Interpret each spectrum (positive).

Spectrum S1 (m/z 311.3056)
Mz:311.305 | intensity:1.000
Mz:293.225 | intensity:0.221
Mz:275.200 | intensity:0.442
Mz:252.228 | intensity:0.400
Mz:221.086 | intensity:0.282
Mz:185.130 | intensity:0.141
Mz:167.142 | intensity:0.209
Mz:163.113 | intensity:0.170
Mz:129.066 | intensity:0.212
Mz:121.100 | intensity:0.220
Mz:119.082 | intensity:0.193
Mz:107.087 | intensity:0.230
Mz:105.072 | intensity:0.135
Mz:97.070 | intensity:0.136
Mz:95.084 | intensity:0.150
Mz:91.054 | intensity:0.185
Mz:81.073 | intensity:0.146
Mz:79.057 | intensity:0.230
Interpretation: Fragments with one fitting formula: 91.054 C7H7+. Eluted at 21.5 min.

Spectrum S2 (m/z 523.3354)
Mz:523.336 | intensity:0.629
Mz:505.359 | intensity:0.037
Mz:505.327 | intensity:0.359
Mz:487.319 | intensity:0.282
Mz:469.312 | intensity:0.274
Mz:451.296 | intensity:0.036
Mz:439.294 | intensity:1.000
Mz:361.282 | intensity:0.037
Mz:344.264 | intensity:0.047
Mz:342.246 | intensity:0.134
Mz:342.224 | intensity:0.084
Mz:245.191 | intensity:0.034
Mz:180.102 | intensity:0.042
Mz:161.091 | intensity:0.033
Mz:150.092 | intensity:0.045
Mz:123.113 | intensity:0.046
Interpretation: Losses from the precursor: H2O to 505.327, 2 H2O to 487.319. Eluted at 21.5 min.

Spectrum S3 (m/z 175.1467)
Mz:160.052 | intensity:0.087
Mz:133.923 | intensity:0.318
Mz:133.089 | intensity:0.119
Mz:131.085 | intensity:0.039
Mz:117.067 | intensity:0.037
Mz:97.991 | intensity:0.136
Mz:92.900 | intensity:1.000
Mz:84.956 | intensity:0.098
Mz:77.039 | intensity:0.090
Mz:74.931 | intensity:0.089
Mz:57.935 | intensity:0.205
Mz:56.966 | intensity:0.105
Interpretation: Ion formula probably C13H19+. This spectrum alone may not be enough to confirm it. Much of the strong signal is not assigned to this ion. Eluted at 21.5 min.

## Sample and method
Source given for the study: vinegar
MS platform: Agilent 5977B,  TripleTOF5600
Material: commercial vinegar
Project: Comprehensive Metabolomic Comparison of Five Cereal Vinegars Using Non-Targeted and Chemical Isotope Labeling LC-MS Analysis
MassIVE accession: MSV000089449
